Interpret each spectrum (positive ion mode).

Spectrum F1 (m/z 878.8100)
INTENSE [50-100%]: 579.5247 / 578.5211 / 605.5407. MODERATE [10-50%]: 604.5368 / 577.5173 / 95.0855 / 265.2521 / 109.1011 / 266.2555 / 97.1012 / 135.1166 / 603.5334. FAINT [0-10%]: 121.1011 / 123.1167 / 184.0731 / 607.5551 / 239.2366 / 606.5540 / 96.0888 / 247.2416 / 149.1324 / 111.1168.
The ion is C55H108NO6+. Class: Glycerolipids. This scan alone may not settle the call. Retention 71.1 min.
Peak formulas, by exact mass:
- 95.0855: C7H11+
- 97.1012: C7H13+
- 109.1011: C8H13+
- 111.1168: C8H15+
- 121.1011: C9H13+
- 123.1167: C9H15+
- 135.1166: C10H15+
- 149.1324: C11H17+
- 239.2366: C16H31O+
- 247.2416: C18H31+
- 265.2521: C18H33O+
- 577.5173: C37H69O4+
- 605.5407: C38H71NO4+•

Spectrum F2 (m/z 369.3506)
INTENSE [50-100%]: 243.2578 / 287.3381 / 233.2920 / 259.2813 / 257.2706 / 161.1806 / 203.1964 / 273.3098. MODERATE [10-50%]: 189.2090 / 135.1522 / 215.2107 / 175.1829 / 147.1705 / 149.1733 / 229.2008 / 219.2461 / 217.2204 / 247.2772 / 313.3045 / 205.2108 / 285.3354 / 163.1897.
The ion is C27H45+. This scan alone may not settle the call. Much of the strong signal is not assigned to this ion. Retention 71.0 min.

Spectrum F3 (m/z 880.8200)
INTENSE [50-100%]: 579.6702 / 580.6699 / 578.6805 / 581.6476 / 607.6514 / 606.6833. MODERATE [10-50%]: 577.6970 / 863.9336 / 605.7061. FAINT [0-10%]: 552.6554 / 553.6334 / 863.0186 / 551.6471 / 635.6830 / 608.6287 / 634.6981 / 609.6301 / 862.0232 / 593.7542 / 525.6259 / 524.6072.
Tentative composition C55H108NO6+. The selected precursor is its M+2 isotope peak. Retention 71.7 min.

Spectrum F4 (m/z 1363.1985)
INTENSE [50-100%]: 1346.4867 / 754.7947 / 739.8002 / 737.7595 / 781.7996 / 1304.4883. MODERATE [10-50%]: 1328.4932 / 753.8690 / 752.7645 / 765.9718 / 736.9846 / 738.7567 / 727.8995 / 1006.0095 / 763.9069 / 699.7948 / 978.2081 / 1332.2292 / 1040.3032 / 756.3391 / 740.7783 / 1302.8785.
The ion is C94H156NO4+. Another ion of the same compound would help confirm this. Much of the strong signal is not assigned to this ion. Retention 71.8 min.

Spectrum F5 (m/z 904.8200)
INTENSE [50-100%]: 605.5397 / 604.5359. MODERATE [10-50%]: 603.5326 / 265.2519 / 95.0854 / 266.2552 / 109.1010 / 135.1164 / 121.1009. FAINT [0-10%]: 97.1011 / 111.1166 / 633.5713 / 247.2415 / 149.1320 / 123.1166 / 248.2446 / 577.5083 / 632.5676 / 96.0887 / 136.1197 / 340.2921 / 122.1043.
Tentative composition C57H108NO6+. The selected precursor is its M+2 isotope peak. Retention 71.1 min.

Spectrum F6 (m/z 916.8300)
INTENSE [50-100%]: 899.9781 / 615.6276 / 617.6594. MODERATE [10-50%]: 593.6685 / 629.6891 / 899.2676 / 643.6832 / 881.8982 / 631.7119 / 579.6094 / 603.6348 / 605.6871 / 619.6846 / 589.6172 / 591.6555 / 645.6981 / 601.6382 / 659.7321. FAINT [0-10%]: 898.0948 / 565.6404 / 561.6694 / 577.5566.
Tentative composition C58H110NO6+. Retention 71.7 min.

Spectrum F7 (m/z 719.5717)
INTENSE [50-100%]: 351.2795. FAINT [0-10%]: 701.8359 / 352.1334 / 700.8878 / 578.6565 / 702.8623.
Tentative composition C49H76NaO2+. Another ion of the same compound would help confirm this. Much of the strong signal is not assigned to this ion. Retention 71.4 min.

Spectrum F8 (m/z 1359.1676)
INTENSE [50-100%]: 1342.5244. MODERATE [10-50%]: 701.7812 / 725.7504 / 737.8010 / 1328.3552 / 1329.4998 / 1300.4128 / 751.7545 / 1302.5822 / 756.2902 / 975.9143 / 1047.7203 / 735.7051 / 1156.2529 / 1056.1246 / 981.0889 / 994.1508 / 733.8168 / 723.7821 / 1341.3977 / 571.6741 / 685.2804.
Tentative composition C94H152NO4+. Another ion of the same compound would help confirm this. Much of the strong signal is not assigned to this ion. Retention 71.2 min.

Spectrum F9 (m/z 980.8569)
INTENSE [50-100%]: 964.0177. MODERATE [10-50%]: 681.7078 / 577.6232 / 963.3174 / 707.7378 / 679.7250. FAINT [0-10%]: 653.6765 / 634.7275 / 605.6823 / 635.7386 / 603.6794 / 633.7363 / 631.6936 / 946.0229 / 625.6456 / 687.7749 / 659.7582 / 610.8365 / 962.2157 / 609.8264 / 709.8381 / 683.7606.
Tentative composition C63H114NO6+. This scan alone may not settle the call. Much of the strong signal is not assigned to this ion. Retention 71.6 min.

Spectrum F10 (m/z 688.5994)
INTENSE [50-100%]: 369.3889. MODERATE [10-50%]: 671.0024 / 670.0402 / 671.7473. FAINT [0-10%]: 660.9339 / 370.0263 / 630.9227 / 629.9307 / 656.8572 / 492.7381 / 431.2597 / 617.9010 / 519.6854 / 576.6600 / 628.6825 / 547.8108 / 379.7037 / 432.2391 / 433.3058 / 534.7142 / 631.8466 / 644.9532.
Tentative composition C47H78NO2+. This scan alone may not settle the call. Retention 71.0 min.

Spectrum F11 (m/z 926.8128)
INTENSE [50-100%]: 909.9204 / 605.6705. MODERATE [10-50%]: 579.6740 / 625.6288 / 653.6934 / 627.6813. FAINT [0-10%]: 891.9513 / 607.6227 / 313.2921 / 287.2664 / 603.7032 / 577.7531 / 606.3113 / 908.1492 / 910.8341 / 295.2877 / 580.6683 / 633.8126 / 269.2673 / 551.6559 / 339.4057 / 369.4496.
Tentative composition C59H108NO6+. Retention 71.3 min.

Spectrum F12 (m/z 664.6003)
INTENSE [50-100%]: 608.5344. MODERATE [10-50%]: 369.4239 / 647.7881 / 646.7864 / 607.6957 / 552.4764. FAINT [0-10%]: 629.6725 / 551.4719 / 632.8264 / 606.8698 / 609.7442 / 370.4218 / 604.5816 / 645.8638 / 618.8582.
Likely inorganic or metal-containing ion. This scan alone may not settle the call. Retention 71.6 min.

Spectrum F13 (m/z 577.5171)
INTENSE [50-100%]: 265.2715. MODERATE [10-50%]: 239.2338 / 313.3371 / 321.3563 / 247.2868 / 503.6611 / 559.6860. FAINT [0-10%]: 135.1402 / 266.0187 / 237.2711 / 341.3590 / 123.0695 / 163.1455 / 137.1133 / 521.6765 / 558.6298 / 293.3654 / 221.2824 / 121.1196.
The ion is C37H69O4+. This scan alone may not settle the call. Retention 71.2 min.

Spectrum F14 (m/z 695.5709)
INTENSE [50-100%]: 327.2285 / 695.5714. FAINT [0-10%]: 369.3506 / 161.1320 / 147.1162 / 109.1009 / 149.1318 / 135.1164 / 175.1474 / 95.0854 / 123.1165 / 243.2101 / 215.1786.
Likely the lipid CE 20:4 (C47H76O2, [M+Na]+). Retention 71.8 min.
Peak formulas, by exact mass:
- 327.2285: C20H32NaO2+
- 695.5714: C47H76NaO2+ (precursor)

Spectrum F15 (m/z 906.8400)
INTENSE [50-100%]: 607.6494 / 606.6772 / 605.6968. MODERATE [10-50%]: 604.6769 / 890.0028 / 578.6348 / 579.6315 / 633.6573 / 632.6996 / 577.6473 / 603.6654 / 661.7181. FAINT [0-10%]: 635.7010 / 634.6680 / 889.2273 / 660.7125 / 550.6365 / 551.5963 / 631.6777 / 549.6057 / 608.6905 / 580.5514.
Tentative composition C57H112NO6+. This scan alone may not settle the call. Retention 71.8 min.

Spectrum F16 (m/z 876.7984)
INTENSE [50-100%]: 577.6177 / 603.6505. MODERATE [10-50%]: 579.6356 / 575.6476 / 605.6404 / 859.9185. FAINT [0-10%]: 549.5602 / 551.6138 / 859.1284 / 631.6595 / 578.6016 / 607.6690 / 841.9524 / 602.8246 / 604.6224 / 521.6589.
The ion is C55H106NO6+. Class: Glycerolipids. This scan alone may not settle the call. Retention 71.5 min.
Peak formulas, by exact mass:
- 549.5602: C37H73O2+
- 551.6138: C38H79O+
- 575.6476: C41H83+

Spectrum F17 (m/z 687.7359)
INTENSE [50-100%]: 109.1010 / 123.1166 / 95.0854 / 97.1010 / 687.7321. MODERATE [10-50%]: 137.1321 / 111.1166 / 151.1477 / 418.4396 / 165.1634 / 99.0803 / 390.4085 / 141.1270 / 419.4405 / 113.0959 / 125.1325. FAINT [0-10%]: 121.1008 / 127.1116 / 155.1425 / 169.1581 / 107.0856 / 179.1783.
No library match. Tentative formulas, best first: C48H95O+, score 0.36. Low-mass fragments fit 165.1634 C12H21+, 151.1477 C11H19+, 137.1321 C10H17+, 125.1325 C9H17+, 123.1166 C9H15+, 121.1008 C9H13+, 111.1166 C8H15+, 109.1010 C8H13+, 107.0856 C8H11+, 97.1010 C7H13+, 95.0854 C7H11+. Retention 71.7 min.

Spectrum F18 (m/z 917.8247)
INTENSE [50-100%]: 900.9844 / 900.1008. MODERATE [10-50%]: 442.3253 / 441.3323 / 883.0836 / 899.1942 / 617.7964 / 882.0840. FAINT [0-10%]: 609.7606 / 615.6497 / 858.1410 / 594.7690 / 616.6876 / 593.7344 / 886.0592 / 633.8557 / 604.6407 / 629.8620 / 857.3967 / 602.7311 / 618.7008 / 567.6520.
Tentative composition C57H109N2O6+. Another ion of the same compound would help confirm this. Retention 71.2 min.

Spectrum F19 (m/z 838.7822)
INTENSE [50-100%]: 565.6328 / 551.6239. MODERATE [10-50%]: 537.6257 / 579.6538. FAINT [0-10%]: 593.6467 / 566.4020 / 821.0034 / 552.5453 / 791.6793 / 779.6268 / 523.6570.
The ion is C52H104NO6+. This scan alone may not settle the call. Retention 71.4 min.

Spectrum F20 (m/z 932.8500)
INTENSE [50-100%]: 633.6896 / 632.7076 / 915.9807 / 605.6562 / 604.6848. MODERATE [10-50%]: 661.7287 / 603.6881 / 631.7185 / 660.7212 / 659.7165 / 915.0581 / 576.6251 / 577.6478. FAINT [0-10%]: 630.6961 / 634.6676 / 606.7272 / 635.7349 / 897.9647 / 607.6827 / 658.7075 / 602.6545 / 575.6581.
Tentative composition C59H112NO6+. The selected precursor is its M+2 isotope peak. Retention 71.9 min.

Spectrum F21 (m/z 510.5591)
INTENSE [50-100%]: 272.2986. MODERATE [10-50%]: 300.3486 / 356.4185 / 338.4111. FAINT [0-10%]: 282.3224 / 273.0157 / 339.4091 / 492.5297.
The ion is C34H72NO+. This scan alone may not settle the call. Much of the strong signal is not assigned to this ion. Retention 71.3 min.

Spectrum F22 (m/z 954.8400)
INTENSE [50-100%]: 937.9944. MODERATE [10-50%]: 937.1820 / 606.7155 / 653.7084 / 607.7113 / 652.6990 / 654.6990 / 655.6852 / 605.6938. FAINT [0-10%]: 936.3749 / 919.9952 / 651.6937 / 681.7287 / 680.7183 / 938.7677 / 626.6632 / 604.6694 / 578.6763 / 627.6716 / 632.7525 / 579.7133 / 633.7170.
Tentative composition C61H112NO6+. This scan alone may not settle the call. Retention 71.2 min.

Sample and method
Source: Homo sapiens
Instrument: LTQ Orbitrap Velos
Preparation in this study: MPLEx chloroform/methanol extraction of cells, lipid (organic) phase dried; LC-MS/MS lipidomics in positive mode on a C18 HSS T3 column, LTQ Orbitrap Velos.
This injection: time: 12 h; method: lipidomics LC-MS/MS, HSST3 column, positive mode; treatment: icMERS-CoV infection; material: primary lung fibroblasts
Dataset: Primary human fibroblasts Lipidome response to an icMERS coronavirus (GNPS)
